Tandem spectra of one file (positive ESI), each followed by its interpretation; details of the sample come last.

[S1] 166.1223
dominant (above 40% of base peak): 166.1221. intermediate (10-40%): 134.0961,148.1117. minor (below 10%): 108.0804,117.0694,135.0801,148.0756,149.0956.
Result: Ion formula C10H16NO+; adduct and structure open. This scan alone may not settle the call. Estimated probability 0.97. Elutes at 38 s.
Fragment ions: 108.0804 = C7H10N+ loss of C3H6O; 117.0694 = C9H9+ loss of CH7NO; 134.0961 = C9H12N+ loss of CH4O; 135.0801 = C9H11O+ loss of CH5N; 148.1117 = C10H14N+ loss of H2O; 149.0956 = C10H13O+ loss of NH3; 166.1221 = precursor

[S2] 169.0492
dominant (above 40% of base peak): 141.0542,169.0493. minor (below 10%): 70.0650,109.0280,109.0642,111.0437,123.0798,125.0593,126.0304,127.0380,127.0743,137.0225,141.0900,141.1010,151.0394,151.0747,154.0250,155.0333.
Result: C8H9O4+; most likely C8H8O4 as [M+H]+. No structure assigned. Estimated probability 0.79. Elutes at 66 s.
Structure candidates for C8H8O4 [M+H]+, most likely first: 2,6-Dimethoxyquinone, COC1=CC(=O)C=C(OC)C1=O (30%); 2,5-Dimethoxy-1,4-benzoquinone, COC1=CC(=O)C(OC)=CC1=O (17%); 4,5-dimethoxycyclohexa-3,5-diene-1,2-dione, COC1=CC(=O)C(=O)C=C1OC (9%); 3,5-dimethoxycyclohexa-3,5-diene-1,2-dione, COC1=CC(=O)C(=O)C(OC)=C1 (5%); other (39%)
Fragment ions: 109.0280 = C6H5O2+ loss of C2H4O2; 111.0437 = C6H7O2+ loss of C2H2O2; 125.0593 = C7H9O2+ loss of CO2; 126.0304 = C6H6O3+•; 127.0380 = C6H7O3+ loss of C2H2O; 137.0225 = C7H5O3+ loss of CH4O; 141.0542 = C7H9O3+ loss of CO; 151.0394 = C8H7O3+ loss of H2O; 154.0250 = C7H6O4+•; 155.0333 = C7H7O4+ loss of CH2; 169.0493 = precursor

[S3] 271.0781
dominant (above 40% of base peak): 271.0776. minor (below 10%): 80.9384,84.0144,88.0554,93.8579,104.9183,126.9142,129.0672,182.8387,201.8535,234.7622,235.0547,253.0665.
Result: Ranked ion formulas (unconfirmed): C10H16NaO7+, score 0.20. Neutral losses: H2O to 253.0665. Elutes at 93 s.

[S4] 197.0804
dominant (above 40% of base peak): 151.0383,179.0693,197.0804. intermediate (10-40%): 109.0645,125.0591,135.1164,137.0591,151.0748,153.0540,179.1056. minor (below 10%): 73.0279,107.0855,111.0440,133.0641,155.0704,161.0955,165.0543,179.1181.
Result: C10H13O4+; most likely C10H12O4 as [M+H]+. No structure assigned. Estimated probability 0.88. Elutes at 107 s.
Fragment ions: 73.0279 = C3H5O2+; 107.0855 = C8H11+ loss of C2H2O4; 109.0645 = C7H9O+ loss of C3H4O3; 111.0440 = C6H7O2+ loss of C4H6O2; 125.0591 = C7H9O2+ loss of C3H4O2; 133.0641 = C9H9O+ loss of CH2O2 + H2O; 137.0591 = C8H9O2+ loss of C2H4O2; 151.0383 = C8H7O3+ loss of C2H6O; 151.0748 = C9H11O2+ loss of CH2O2; 153.0540 = C8H9O3+ loss of C2H4O; 155.0704 = C8H11O3+ loss of C2H2O; 165.0543 = C9H9O3+ loss of CH4O; 179.0693 = C10H11O3+ loss of H2O; 197.0804 = precursor

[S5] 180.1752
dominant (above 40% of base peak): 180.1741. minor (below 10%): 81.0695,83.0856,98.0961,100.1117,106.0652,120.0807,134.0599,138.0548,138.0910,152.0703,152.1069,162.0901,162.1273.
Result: By mass alone: 100.1117 C6H14N+, 98.0961 C6H12N+, 83.0856 C6H11+, 81.0695 C6H9+. Elutes at 220 s.

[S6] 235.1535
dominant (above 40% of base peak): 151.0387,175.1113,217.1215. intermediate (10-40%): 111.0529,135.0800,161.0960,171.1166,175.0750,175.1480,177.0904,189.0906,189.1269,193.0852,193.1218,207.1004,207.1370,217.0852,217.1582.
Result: Unassigned. Elutes at 278 s.

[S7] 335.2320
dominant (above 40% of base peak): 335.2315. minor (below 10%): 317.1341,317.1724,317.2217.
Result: Best ion formula, uncertain: C19H31N2O3+. Elutes at 290 s.

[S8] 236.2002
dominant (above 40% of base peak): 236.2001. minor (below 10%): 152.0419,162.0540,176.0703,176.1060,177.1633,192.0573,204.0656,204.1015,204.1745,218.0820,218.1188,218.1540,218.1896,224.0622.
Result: Best ion formula, uncertain: C15H26NO+. This ion alone may not settle the call. Elutes at 293 s.

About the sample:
Source given for the study: environmental samples
Acquired on: LTQ Orbitrap Elite
Preparation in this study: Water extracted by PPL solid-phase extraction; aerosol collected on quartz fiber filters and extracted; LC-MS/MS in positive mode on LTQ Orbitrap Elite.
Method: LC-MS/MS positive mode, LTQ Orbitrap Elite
Setting: coastal air
Latitude and longitude as deposited: 32.63 N, 117.14 W
Material: aerosol
Dataset: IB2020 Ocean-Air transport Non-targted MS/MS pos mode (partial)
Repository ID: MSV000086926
